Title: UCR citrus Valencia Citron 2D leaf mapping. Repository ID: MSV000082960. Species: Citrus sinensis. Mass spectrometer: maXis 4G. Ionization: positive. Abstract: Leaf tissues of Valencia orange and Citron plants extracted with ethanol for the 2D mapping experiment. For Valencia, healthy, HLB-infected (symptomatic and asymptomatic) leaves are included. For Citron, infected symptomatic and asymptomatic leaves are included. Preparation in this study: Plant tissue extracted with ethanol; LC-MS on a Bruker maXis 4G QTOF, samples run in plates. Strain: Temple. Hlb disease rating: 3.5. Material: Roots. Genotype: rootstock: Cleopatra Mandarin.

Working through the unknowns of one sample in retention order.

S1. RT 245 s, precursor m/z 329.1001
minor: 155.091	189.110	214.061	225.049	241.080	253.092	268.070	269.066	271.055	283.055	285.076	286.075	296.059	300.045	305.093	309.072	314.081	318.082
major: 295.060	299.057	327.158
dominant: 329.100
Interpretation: Best ion formula, uncertain: C18H17O6+. This scan alone may not settle the call.

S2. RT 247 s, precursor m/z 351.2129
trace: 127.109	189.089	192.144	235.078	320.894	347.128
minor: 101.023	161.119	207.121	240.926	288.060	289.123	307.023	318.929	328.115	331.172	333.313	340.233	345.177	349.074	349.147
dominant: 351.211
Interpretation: Best ion formula, uncertain: C18H32NaO5+. This ion alone may not settle the call.

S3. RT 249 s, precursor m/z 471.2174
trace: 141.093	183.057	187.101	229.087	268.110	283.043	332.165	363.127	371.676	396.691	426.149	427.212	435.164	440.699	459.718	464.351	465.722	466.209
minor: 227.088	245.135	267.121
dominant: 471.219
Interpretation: Best ion formula, uncertain: C21H36NaO10+. This scan alone may not settle the call.
Fragment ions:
363.127 C15H23O10+
471.219 C21H36NaO10+ precursor

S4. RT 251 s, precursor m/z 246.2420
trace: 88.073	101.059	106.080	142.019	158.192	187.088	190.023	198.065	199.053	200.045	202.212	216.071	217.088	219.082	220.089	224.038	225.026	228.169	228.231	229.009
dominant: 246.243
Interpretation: Best ion formula, uncertain: C14H32NO2+.

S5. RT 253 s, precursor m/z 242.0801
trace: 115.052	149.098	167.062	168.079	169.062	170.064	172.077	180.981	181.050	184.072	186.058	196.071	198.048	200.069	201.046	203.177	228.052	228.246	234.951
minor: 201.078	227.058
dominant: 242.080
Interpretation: Best ion formula, uncertain: C14H12NO3+. This scan alone may not settle the call.
Ranked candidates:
Skimmianine, COc1ccc2c(OC)c3ccoc3nc2c1OC as [M+H-H2O]+ (18%)
1-hydroxy-2-methoxy-10H-acridin-9-one, COc1ccc2[nH]c3ccccc3c(=O)c2c1O as [M+H]+ (5%)
1,8-dihydroxy-10-methylacridin-9-one, Cn1c2cccc(O)c2c(=O)c2c(O)cccc21 as [M+H]+ (3%)
something else (74%)
Fragment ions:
115.052 C9H7+
168.079 C12H10N+
200.069 C12H10NO2+
242.080 C14H12NO3+ precursor

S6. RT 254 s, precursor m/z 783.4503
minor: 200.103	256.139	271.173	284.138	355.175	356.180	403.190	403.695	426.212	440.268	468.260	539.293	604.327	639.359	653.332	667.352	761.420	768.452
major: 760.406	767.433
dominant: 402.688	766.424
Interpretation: Best ion formula, uncertain: C38H59N10O8+. This ion alone may not settle the call.
Fragment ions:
200.103 C8H14N3O3+
653.332 C32H45N8O7+
667.352 C33H47N8O7+
766.424 C38H56N9O8+

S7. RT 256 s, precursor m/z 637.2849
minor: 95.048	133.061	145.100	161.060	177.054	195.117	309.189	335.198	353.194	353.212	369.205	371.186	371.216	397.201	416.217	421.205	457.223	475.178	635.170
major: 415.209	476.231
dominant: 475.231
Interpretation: C32H45O13+; most likely C32H44O13 as [M+H]+. No structure assigned.
Fragment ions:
95.048 C6H7O+
145.100 C11H13+
161.060 C10H9O2+
177.054 C10H9O3+
195.117 C15H15+
309.189 C14H29O7+
335.198 C23H27O2+
353.194 C19H29O6+
353.212 C16H33O8+
369.205 C23H29O4+
371.216 C23H31O4+
415.209 C24H31O6+
421.205 C19H33O10+
475.178 C21H31O12+
475.231 C26H35O8+

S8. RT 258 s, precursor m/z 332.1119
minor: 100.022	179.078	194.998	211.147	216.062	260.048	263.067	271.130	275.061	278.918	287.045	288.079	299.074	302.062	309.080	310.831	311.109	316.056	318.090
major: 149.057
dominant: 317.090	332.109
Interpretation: Composition C17H18NO6+; not identified further. This scan alone may not settle the call.
